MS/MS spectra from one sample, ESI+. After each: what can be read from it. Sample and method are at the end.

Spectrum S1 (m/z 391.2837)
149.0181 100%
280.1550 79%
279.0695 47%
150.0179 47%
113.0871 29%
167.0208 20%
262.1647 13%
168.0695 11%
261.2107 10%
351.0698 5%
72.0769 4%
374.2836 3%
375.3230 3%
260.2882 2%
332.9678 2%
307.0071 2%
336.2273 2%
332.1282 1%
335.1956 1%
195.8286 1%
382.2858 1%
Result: Ion formula probably C24H39O4+. This scan alone may not settle the call. Some main peaks are unassigned, so the spectrum may be mixed. Elutes at 13.4 min.

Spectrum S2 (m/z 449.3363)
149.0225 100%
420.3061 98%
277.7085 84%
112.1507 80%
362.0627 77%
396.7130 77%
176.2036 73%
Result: The ion is C26H45N2O4+. This scan alone may not settle the call. Elutes at 13.4 min.

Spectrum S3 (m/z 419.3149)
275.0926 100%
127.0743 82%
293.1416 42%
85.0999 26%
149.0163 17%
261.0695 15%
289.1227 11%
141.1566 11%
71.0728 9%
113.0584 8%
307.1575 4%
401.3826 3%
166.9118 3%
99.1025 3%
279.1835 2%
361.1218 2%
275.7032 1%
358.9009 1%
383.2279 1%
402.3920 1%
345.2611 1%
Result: Ion formula probably C26H43O4+. This scan alone may not settle the call. Some main peaks are unassigned, so the spectrum may be mixed. Elutes at 13.5 min.

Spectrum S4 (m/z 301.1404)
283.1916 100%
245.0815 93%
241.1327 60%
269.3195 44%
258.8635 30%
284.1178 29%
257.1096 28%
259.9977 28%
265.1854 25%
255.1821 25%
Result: The ion is C16H22NaO4+. This ion alone may not settle the call. Elutes at 13.6 min.

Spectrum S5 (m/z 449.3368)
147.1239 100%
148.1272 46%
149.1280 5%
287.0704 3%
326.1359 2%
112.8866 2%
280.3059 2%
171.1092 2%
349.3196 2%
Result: Ion formula probably C26H45N2O4+. This scan alone may not settle the call. Elutes at 13.6 min.

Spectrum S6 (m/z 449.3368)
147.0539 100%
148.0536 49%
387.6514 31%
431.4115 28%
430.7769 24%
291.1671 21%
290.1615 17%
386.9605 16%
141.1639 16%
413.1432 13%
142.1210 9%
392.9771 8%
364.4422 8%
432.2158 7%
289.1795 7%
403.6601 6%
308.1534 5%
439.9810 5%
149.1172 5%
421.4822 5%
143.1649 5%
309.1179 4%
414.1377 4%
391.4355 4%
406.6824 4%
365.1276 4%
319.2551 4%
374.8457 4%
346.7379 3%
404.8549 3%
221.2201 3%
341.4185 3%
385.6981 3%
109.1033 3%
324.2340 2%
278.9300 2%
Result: By mass alone: 149.1172 C7H17O3+, 141.1639 C10H21+. Elutes at 13.6 min.

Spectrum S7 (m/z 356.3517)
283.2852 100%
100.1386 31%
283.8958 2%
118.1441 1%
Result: The ion is C22H46NO2+. Elutes at 13.7 min.

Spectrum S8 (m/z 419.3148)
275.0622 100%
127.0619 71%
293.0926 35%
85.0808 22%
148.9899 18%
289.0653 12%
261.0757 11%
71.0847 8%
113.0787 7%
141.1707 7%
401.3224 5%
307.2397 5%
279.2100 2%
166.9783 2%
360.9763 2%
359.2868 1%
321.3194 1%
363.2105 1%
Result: Ion formula probably C26H43O4+. This scan alone may not settle the call. Some main peaks are unassigned, so the spectrum may be mixed. Elutes at 13.7 min.

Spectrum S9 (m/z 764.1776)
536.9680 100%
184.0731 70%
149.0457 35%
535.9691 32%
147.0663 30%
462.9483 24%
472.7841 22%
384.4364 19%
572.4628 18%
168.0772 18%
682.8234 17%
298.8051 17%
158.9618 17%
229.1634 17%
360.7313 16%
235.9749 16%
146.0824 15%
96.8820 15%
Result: By mass alone: 149.0457 C6H5N4O+, 147.0663 C7H7N4+. Elutes at 13.7 min.

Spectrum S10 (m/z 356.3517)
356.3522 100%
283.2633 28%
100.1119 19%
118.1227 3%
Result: [M+H]+ of C22H45NO2; probably 2-(diethylamino)ethyl hexadecanoate, CCCCCCCCCCCCCCCC(=O)OCCN(CC)CC or a near isomer. Likely class: Fatty Acyls. (p = 0.75). Elutes at 13.8 min.
Possible structures for C22H45NO2 [M+H]+ (probability): 2-(diethylamino)ethyl hexadecanoate, CCCCCCCCCCCCCCCC(=O)OCCN(CC)CC: 75%; something else: 25%
Peak assignments: 100.1119 C6H14N+; 118.1227 C6H16NO+; 283.2633 C18H35O2+; 356.3522 C22H46NO2+ precursor

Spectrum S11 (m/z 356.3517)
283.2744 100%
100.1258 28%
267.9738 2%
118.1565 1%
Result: The ion is C22H46NO2+. Elutes at 13.8 min.

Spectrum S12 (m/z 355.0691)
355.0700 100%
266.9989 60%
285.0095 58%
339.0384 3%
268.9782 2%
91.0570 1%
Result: Likely siloxane background ion. (p = 0.95). Elutes at 13.9 min.

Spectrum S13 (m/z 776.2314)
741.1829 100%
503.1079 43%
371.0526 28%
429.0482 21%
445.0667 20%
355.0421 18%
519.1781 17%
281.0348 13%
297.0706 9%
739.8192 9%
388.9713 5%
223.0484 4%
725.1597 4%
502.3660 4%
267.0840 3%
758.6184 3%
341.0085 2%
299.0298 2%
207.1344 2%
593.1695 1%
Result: Likely siloxane background ion. This scan alone may not settle the call. (p = 0.93). Elutes at 13.9 min.

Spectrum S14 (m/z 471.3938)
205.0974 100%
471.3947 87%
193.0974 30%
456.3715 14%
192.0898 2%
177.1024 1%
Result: Ranked ion formulas (unconfirmed): C30H51N2O2+ 0.85. Top candidate: [M+H]+ of C30H50N2O2. Assuming C30H51N2O2+: assigned ions: 205.0974 C11H13N2O2+, 193.0974 C10H13N2O2+. Elutes at 14.0 min.

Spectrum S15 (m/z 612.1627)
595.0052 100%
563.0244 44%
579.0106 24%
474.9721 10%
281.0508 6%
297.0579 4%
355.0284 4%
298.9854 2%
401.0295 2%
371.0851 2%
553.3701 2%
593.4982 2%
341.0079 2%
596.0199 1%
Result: Likely siloxane background ion. This scan alone may not settle the call. (p = 0.93). Elutes at 14.1 min.

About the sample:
Mass spectrometer: LTQ Velos ETD
This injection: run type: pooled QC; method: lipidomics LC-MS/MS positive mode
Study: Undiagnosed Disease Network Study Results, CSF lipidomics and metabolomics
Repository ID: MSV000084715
